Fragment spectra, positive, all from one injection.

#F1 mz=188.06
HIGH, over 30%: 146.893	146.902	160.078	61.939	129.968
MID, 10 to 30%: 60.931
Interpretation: Likely inorganic or metal-containing ion. A better scan would help confirm this. (p = 0.78). tR 15.2 min.

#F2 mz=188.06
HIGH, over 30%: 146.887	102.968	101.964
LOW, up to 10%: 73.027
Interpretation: Likely inorganic or metal-containing ion. A better scan would help confirm this. (p = 0.78). tR 15.2 min.

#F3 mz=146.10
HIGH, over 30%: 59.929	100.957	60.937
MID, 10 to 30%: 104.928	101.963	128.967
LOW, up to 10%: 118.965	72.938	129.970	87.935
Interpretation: Likely inorganic or metal-containing ion. (p = 0.80). tR 15.1 min.

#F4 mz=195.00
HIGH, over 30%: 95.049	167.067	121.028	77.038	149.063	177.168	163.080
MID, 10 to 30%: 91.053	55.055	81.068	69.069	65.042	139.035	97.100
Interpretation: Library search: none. No formula scored well. tR 15.1 min.

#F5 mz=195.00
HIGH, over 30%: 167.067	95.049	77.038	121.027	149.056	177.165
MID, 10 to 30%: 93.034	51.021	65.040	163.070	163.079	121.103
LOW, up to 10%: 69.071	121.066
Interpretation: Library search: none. No formula scored well. tR 15.2 min.

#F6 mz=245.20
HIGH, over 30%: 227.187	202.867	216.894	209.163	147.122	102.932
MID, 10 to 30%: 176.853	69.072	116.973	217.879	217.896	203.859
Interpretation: Likely inorganic or metal-containing ion. A better scan would help confirm this. (p = 0.78). tR 15.1 min.

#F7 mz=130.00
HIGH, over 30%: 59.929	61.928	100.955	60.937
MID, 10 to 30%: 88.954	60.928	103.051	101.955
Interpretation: Likely inorganic or metal-containing ion. (p = 0.80). tR 15.2 min.

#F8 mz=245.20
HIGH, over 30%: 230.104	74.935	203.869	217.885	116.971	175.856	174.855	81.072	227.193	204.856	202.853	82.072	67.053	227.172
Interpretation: Likely inorganic or metal-containing ion. A better scan would help confirm this. (p = 0.78). tR 15.2 min.

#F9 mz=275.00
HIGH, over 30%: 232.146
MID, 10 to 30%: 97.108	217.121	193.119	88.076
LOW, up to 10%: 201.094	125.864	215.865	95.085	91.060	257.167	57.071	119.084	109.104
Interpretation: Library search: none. No formula scored well. tR 15.1 min.

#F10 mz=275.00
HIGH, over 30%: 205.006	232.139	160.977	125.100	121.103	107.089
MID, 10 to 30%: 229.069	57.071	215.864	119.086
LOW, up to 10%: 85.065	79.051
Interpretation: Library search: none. No formula scored well. tR 15.2 min.

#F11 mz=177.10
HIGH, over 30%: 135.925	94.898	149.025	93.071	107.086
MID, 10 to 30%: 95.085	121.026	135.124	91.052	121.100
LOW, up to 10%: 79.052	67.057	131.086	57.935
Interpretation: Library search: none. No formula scored well. Low-mass fragments fit 95.085 C7H11+. tR 15.1 min.

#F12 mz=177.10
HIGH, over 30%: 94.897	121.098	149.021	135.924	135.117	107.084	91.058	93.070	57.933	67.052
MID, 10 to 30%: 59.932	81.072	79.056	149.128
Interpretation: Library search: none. No formula scored well. Low-mass fragments fit 93.070 C7H9+. tR 15.2 min.

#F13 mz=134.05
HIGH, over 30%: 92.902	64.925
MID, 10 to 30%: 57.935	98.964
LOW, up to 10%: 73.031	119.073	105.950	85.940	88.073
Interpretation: Likely inorganic or metal-containing ion. (p = 0.80). tR 15.2 min.

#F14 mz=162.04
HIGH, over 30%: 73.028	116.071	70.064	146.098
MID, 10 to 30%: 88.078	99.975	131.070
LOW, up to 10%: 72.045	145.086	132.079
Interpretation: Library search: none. No formula scored well. Low-mass fragments fit 73.028 C3H5O2+. tR 15.2 min.

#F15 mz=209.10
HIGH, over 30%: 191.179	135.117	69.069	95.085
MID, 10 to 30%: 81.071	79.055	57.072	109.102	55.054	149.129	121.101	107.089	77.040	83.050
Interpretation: Likely inorganic or metal-containing ion. A better scan would help confirm this. (p = 0.78). tR 15.2 min.

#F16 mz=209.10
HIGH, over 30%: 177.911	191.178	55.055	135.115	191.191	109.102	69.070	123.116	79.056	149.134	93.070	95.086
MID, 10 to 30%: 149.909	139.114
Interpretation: Likely inorganic or metal-containing ion. A better scan would help confirm this. (p = 0.78). tR 15.1 min.

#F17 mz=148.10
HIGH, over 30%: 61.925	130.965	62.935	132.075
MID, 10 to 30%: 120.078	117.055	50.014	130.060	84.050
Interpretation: Likely inorganic or metal-containing ion. A better scan would help confirm this. (p = 0.78). tR 15.2 min.

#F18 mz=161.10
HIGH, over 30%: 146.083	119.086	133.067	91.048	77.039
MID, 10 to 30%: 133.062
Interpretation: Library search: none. No formula scored well. tR 15.1 min.

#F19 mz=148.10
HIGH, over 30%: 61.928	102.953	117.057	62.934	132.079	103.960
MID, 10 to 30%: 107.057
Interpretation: Likely inorganic or metal-containing ion. (p = 0.80). tR 15.1 min.

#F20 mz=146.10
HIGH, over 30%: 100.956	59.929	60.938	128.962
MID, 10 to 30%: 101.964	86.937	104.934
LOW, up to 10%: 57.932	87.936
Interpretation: Likely inorganic or metal-containing ion. (p = 0.80). tR 15.2 min.

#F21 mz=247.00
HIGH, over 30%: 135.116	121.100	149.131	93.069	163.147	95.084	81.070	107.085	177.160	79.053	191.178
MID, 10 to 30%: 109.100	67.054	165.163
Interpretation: Likely inorganic or metal-containing ion. A better scan would help confirm this. (p = 0.78). tR 15.2 min.

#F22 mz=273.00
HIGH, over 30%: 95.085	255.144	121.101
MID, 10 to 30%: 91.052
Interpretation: Likely inorganic or metal-containing ion. A better scan would help confirm this. (p = 0.78). tR 15.2 min.

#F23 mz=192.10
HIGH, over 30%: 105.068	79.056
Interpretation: Likely inorganic or metal-containing ion. A better scan would help confirm this. (p = 0.78). tR 15.2 min.

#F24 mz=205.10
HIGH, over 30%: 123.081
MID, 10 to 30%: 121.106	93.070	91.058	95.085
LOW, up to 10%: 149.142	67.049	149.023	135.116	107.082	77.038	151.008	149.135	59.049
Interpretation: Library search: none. No formula scored well. Low-mass fragments fit 95.085 C7H11+. tR 15.1 min.

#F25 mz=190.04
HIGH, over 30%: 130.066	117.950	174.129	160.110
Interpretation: Likely inorganic or metal-containing ion. A better scan would help confirm this. (p = 0.78). tR 15.1 min.

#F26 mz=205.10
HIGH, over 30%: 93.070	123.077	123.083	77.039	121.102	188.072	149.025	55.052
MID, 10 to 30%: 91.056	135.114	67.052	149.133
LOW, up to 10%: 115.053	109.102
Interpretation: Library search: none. No formula scored well. tR 15.2 min.

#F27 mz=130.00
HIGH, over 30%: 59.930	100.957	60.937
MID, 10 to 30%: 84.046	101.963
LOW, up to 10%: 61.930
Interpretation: Likely inorganic or metal-containing ion. (p = 0.80). tR 15.1 min.

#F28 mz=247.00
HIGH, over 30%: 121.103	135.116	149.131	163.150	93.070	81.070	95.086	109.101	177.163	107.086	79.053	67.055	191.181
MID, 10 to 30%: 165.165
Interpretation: Likely inorganic or metal-containing ion. A better scan would help confirm this. (p = 0.78). tR 15.1 min.

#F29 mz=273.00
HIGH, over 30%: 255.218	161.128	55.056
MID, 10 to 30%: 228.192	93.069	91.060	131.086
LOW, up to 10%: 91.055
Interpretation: Likely inorganic or metal-containing ion. A better scan would help confirm this. (p = 0.78). tR 15.2 min.

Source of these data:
Species: Mus musculus
Acquired on: ABI Sciex 5600 TripleTOF
Run details: treatment: none (chow diet); material: serum; genotype: Ahr heterozygous (Ahr+/-); chromatography: Reversed phase; ACQUITY UPLC BEH C18 (100 x 2.1mm,1.7um)
Dataset: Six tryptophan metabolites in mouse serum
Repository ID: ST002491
